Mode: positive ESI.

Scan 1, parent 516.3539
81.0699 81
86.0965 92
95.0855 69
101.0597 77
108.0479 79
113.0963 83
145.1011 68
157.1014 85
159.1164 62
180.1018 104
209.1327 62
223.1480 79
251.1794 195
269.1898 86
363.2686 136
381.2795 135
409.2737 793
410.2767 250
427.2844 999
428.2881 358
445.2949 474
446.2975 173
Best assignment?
Peaks explained: 445.2949 C27H41O5+, 427.2844 C27H39O4+, 251.1794 C19H23+. C27H50NO8+; most likely C27H46O8 as [M+NH4]+. No structure assigned. Class: Steroids and steroid derivatives. RT 2.9 min.

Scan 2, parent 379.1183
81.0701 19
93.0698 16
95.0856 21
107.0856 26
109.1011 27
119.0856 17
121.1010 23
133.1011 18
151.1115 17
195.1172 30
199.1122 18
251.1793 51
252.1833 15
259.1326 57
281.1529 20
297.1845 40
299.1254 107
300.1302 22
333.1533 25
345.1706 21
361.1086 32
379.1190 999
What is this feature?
Assigned ions: 361.1086 C17H22NaO5S+, 299.1254 C16H20NaO4+, 109.1011 C8H13+. C17H24NaO6S+; most likely C17H24O6S as [M+Na]+. No structure assigned. RT 3.0 min.

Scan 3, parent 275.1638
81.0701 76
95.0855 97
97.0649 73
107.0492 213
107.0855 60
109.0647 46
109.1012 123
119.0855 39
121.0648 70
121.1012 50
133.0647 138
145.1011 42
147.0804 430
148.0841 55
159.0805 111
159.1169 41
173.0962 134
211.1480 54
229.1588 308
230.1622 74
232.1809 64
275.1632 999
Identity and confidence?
Fragments: 229.1588 C16H21O+, 147.0804 C10H11O+, 107.0492 C7H7O+. Tentatively Podocarpic acid, CC1(C(=O)O)CCCC2(C)c3cc(O)ccc3CCC12 or a related isomer (C17H22O3, [M+H]+). RT 3.0 min.
Structure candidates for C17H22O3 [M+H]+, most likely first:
- Podocarpic acid, CC1(C(=O)O)CCCC2(C)c3cc(O)ccc3CCC12 33%
- 13-Hydroxy-8,11,13-podocarpatrien-18-oic acid, CC1(C(=O)O)CCCC2(C)c3ccc(O)cc3CCC12 16%
- not listed 51%

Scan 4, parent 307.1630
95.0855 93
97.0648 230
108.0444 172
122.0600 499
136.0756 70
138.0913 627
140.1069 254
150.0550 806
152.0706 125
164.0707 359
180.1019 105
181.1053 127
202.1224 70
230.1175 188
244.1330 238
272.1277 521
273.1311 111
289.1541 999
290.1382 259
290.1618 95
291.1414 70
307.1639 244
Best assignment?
Best ion formula, uncertain: C16H23N2O4+. A better scan would help confirm this. RT 3.0 min.

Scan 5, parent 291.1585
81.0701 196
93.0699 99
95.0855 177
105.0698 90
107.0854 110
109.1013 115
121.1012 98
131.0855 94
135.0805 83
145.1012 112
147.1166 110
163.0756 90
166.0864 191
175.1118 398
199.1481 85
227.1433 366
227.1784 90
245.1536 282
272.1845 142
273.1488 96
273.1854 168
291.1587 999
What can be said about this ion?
Main product ions: 227.1433 C16H19O+, 175.1118 C12H15O+. Best ion formula, uncertain: C17H23O4+. RT 3.0 min.

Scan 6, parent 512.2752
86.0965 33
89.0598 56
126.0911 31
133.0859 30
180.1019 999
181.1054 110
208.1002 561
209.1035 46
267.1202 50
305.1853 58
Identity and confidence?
Assigned ions: 208.1002 C8H18NO3S+, 180.1019 C10H14NO2+. Best ion formula, uncertain: C25H42N3O6S+. RT 3.0 min.

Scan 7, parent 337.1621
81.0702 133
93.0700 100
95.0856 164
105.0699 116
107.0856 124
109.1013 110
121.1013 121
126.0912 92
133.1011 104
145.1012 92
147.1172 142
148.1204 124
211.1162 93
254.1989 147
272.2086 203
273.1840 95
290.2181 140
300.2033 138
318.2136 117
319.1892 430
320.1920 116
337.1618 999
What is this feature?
Main product ions: 147.1172 C11H15+, 107.0856 C8H11+, 95.0856 C7H11+, 81.0702 C6H9+. C16H26NaO6+; most likely C16H26O6 as [M+Na]+. No structure assigned. RT 3.0 min.

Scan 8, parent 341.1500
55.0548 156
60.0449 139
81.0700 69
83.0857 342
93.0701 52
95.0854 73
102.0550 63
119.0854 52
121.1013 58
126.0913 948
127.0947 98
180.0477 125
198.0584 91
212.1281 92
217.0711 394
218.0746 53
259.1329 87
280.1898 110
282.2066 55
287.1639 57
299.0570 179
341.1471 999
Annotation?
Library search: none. No confident formula. By mass alone: 83.0857 C6H11+, 60.0449 C2H6NO+, 55.0548 C4H7+. RT 3.0 min.

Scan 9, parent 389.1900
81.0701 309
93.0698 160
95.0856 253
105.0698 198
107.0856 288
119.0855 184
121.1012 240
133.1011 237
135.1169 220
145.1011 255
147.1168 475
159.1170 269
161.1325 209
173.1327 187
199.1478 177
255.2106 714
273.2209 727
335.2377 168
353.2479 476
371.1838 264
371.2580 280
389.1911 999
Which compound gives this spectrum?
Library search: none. No confident formula. By mass alone: 147.1168 C11H15+, 107.0856 C8H11+, 81.0701 C6H9+. RT 3.0 min.

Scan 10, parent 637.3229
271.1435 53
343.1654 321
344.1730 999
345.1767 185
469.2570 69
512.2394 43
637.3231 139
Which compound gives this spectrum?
C34H45N4O8+; most likely C17H22N2O4 as [2M+H]+. No structure assigned. Another ion of the same compound would help confirm this. RT 3.0 min.

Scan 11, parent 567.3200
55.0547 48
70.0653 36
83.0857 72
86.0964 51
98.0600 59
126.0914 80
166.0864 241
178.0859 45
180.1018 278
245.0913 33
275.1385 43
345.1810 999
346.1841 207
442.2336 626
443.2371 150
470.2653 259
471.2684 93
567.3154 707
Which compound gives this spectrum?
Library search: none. No confident formula. By mass alone: 86.0964 C5H12N+, 83.0857 C6H11+. RT 3.0 min.

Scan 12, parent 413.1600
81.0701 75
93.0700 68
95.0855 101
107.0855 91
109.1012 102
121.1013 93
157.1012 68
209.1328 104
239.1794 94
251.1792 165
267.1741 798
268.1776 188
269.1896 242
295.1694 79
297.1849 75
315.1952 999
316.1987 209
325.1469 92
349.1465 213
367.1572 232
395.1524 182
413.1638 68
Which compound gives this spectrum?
Peaks explained: 395.1524 C20H27O6S+, 367.1572 C19H27O5S+, 349.1465 C19H25O4S+, 315.1952 C20H27O3+, 269.1896 C19H25O+, 267.1741 C19H23O+. Best ion formula, uncertain: C20H29O7S+. RT 3.0 min.

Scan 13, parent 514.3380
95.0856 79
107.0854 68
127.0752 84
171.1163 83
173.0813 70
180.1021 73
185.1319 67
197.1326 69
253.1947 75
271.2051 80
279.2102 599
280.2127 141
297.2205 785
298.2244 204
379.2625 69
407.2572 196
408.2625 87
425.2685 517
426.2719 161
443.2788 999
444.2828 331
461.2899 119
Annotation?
Fragment formulas: 461.2899 C27H41O6+, 443.2788 C27H39O5+, 425.2685 C27H37O4+, 279.2102 C21H27+. C27H48NO8+; most likely C27H44O8 as [M+NH4]+. No structure assigned. RT 3.0 min.

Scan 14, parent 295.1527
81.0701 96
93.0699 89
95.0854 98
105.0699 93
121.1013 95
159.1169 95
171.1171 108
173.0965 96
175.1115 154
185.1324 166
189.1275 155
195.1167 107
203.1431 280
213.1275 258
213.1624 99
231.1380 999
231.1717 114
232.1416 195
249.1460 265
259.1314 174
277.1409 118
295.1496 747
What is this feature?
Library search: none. Candidate ion formulas, none certain: C16H23O5+ (score 0.83, explains 80%); C14H22F3O3+ (score 0.11, explains 92%). If right, neutral C16H22O5, [M+H]+. Under C16H23O5+: fragments: 259.1314 C16H19O3+, 231.1380 C15H19O2+, 213.1275 C15H17O+, 203.1431 C14H19O+, 189.1275 C13H17O+, 185.1324 C14H17+. Precursor loses H2O to 277.1409, 2 H2O to 259.1314, CH2O2 to 249.1460, CH2O2 + H2O to 231.1380. RT 3.0 min.

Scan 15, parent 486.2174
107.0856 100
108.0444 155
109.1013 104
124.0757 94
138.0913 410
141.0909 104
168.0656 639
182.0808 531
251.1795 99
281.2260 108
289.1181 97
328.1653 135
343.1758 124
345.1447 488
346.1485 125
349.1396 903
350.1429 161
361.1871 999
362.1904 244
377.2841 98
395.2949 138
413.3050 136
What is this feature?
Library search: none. No confident formula. By mass alone: 109.1013 C8H13+, 107.0856 C8H11+. RT 3.0 min.

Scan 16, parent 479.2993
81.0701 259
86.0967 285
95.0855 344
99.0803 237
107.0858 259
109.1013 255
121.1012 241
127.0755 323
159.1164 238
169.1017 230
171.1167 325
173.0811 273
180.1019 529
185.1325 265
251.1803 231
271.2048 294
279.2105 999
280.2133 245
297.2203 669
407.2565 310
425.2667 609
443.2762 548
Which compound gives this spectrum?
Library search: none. No confident formula. Precursor loses 2 H2O to 443.2762, 3 H2O to 425.2667. By mass alone: 171.1167 C13H15+, 95.0855 C7H11+, 86.0967 C5H12N+. Possible markers: 86.0967 (leucine or isoleucine immonium). RT 3.0 min.

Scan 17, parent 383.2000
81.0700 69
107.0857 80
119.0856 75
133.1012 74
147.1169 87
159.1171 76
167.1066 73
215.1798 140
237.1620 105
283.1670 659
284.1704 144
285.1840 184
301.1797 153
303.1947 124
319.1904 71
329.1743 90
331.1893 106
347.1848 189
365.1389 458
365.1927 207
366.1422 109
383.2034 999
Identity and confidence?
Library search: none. No confident formula. By mass alone: 159.1171 C12H15+, 147.1169 C11H15+, 107.0857 C8H11+. RT 3.0 min.

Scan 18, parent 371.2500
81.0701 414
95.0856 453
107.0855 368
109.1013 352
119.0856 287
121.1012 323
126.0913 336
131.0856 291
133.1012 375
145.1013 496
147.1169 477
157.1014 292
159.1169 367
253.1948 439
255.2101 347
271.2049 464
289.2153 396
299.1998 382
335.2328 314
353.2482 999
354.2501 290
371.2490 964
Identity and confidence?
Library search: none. No confident formula. By mass alone: 147.1169 C11H15+, 145.1013 C11H13+, 95.0856 C7H11+. RT 3.0 min.

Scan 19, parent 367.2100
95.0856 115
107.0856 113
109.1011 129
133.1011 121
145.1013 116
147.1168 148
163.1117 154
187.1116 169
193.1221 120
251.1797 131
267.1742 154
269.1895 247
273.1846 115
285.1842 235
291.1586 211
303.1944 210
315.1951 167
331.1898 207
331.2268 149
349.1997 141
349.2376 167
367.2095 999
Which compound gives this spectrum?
Best ion formula, uncertain: C20H31O6+. A better scan would help confirm this. RT 3.0 min.

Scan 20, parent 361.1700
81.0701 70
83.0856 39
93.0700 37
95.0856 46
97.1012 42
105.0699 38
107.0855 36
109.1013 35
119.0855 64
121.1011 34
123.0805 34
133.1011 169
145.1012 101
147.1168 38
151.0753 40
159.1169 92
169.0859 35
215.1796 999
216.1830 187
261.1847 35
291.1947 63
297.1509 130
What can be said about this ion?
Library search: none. No confident formula. By mass alone: 159.1169 C12H15+, 145.1012 C11H13+, 133.1011 C10H13+. RT 3.1 min.

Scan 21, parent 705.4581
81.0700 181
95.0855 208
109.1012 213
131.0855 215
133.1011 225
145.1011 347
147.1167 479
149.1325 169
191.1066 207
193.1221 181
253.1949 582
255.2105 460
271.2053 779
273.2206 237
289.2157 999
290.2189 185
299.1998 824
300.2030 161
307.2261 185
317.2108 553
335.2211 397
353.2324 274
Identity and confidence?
Fragments: 299.1998 C20H27O2+, 289.2157 C19H29O2+. Best ion formula, uncertain: C40H65O10+. RT 3.1 min.

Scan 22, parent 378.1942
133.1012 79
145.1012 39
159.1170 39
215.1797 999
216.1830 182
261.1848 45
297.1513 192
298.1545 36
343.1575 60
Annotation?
Best ion formula, uncertain: C20H28NO6+. Another ion of the same compound would help confirm this. RT 3.1 min.

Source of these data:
Species: Rattus norvegicus
Acquired on: Q Exactive
Material: feces
Dataset: ONR RatStudy
Tags: Sleep Deprivation
